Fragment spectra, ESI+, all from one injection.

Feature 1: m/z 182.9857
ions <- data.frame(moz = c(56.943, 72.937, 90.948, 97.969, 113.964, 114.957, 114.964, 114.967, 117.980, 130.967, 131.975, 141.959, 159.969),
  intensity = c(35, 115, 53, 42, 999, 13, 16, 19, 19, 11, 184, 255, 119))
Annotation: Likely inorganic or metal-containing ion. Estimated probability 0.80. Eluted at 592 s.

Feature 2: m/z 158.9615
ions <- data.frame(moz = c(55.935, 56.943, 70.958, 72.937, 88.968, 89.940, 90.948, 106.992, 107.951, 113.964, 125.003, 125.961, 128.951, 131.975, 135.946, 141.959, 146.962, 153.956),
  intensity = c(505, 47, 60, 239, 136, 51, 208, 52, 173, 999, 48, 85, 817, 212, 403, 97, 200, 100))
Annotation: Likely inorganic or metal-containing ion. Estimated probability 0.80. Eluted at 585 s.

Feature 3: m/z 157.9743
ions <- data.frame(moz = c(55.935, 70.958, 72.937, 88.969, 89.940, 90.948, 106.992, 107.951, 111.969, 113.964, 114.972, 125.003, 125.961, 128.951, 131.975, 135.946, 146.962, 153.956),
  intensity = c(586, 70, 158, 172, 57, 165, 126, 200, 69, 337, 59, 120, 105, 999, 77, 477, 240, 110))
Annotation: Likely inorganic or metal-containing ion. Estimated probability 0.80. Eluted at 586 s.

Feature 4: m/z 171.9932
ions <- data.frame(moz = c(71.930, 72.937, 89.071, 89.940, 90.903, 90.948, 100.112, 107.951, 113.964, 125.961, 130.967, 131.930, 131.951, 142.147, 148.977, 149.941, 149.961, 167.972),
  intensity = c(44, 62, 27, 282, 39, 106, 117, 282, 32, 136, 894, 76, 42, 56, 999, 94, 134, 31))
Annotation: Likely inorganic or metal-containing ion. Estimated probability 0.80. Eluted at 587 s.

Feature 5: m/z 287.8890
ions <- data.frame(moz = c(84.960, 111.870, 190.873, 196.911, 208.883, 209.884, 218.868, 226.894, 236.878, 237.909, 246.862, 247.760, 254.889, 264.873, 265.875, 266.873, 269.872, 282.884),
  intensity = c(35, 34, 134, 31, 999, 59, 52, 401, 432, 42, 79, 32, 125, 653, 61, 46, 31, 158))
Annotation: Likely inorganic or metal-containing ion. Estimated probability 0.80. Eluted at 581 s.

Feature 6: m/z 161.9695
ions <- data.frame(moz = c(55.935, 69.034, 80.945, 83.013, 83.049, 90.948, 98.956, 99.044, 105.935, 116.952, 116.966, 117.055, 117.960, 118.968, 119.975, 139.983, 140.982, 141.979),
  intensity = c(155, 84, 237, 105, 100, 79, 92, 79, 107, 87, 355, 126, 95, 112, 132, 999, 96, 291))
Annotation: Likely inorganic or metal-containing ion. Estimated probability 0.80. Eluted at 587 s.

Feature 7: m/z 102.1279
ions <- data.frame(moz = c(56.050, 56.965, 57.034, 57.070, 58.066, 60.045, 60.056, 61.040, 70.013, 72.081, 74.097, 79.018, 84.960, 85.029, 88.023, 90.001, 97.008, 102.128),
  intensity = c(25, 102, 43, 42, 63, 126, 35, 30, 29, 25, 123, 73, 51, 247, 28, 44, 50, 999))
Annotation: Likely formula C6H15N ([M+H]+, ion C6H16N+). Eluted at 579 s.

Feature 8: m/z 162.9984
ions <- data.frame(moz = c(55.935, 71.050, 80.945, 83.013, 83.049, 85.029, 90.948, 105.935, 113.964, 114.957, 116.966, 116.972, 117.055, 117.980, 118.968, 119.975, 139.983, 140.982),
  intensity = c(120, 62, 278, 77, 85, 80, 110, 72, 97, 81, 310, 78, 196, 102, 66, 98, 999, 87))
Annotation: Likely inorganic or metal-containing ion. Estimated probability 0.80. Eluted at 593 s.

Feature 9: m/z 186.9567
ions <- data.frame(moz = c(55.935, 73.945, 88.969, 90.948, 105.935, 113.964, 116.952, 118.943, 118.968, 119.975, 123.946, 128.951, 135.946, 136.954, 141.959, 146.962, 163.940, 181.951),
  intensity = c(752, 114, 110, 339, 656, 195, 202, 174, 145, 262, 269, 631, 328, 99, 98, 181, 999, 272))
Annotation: Likely inorganic or metal-containing ion. Estimated probability 0.80. Eluted at 588 s.

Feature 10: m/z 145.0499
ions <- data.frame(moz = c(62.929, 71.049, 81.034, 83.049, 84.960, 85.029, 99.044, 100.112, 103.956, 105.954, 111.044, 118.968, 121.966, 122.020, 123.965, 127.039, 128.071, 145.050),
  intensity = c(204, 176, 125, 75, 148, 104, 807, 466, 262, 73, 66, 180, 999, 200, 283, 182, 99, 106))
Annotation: Composition C6H9O4+; not identified further. Much of the strong signal is not assigned to this ion. Eluted at 586 s.

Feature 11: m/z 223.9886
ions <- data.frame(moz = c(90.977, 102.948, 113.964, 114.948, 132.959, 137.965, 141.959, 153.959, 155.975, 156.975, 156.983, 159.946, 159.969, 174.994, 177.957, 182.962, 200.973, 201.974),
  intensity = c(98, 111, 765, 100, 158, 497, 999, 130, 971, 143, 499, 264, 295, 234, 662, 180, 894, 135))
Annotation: Likely inorganic or metal-containing ion. Estimated probability 0.80. Eluted at 582 s.

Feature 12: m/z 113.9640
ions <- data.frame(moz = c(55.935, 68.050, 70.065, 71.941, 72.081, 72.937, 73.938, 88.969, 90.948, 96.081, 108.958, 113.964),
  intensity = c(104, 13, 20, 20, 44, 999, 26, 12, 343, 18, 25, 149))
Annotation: Reads as iron adduct ion (FeC2H4NO+). Estimated probability 0.97. Eluted at 589 s.

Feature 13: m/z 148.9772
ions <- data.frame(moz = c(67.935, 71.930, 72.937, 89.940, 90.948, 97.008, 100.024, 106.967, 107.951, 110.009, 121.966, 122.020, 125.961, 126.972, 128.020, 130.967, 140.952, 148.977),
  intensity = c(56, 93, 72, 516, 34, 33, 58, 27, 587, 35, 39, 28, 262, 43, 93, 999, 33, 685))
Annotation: Likely inorganic or metal-containing ion. Estimated probability 0.80. Eluted at 584 s.

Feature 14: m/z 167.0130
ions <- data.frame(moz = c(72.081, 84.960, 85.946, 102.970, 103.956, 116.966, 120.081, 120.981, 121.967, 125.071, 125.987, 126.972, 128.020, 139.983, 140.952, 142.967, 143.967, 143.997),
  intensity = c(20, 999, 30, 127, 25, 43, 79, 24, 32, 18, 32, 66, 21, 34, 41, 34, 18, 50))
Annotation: Likely inorganic or metal-containing ion. Estimated probability 0.80. Eluted at 578 s.

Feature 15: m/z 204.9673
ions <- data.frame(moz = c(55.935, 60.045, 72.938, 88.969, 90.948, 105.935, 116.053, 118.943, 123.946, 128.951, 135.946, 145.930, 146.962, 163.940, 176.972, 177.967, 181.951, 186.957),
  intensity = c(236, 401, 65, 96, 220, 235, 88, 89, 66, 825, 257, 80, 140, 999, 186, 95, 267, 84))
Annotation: Likely inorganic or metal-containing ion. Estimated probability 0.80. Eluted at 588 s.

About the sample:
Species: Homo sapiens
Mass spectrometer: Q Exactive
Study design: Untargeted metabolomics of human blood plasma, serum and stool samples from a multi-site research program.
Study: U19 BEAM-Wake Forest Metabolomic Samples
